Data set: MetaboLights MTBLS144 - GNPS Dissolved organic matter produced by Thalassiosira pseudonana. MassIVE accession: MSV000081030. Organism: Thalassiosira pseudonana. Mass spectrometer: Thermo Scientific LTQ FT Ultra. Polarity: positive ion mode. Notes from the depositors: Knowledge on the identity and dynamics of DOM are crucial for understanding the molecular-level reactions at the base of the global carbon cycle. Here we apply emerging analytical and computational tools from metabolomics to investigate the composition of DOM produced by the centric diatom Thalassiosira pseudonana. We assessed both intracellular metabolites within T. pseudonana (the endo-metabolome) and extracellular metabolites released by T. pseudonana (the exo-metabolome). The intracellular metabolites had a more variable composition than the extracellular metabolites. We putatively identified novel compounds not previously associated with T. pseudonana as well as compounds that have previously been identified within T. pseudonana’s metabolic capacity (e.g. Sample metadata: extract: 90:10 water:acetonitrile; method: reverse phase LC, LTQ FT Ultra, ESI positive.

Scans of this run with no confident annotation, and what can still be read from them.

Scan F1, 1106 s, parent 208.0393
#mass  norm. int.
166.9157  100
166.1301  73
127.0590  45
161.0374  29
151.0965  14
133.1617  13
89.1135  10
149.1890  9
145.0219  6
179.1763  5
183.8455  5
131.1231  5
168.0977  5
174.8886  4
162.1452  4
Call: Likely inorganic or metal-containing ion. A better scan would help confirm this.

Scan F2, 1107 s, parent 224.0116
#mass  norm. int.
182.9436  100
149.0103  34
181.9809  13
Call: Likely inorganic or metal-containing ion. A better scan would help confirm this.

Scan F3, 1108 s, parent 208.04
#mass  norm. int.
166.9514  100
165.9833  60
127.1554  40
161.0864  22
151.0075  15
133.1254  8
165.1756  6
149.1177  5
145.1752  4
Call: Likely inorganic or metal-containing ion. A better scan would help confirm this.

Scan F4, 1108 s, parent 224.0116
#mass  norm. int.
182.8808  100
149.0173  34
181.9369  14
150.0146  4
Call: Likely inorganic or metal-containing ion. A better scan would help confirm this.

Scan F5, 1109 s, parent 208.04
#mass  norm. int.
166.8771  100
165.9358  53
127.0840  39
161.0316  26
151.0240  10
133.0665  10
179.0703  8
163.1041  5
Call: Likely inorganic or metal-containing ion.

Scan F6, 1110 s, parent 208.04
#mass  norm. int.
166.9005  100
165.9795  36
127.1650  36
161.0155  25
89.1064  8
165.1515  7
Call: Likely inorganic or metal-containing ion. A better scan would help confirm this.

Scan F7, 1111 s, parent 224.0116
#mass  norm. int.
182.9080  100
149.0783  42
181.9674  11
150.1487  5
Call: Likely inorganic or metal-containing ion. A better scan would help confirm this.

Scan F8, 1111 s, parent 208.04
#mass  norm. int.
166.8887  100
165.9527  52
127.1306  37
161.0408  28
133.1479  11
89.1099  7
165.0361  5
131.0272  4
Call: Likely inorganic or metal-containing ion. A better scan would help confirm this.

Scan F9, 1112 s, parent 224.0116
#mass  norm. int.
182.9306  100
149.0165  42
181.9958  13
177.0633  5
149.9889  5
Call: Likely inorganic or metal-containing ion. A better scan would help confirm this.

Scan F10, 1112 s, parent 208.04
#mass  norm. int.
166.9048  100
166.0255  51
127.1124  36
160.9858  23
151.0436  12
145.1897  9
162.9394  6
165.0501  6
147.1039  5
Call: Likely inorganic or metal-containing ion. A better scan would help confirm this.

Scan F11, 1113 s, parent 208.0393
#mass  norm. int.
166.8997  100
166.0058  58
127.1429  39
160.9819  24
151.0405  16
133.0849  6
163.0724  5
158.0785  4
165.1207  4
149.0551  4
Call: Likely inorganic or metal-containing ion. A better scan would help confirm this.

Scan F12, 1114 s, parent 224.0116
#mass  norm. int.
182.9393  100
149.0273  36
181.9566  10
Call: Likely inorganic or metal-containing ion. A better scan would help confirm this.

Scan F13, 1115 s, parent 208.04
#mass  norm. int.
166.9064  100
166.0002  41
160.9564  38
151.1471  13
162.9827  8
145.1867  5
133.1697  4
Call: Likely inorganic or metal-containing ion. A better scan would help confirm this.

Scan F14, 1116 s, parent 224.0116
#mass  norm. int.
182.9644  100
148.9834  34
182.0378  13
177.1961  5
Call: Likely inorganic or metal-containing ion. A better scan would help confirm this.

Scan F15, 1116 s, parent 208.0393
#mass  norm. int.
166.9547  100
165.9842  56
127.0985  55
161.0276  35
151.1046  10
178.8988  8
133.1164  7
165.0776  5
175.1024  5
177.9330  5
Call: Likely inorganic or metal-containing ion. A better scan would help confirm this.
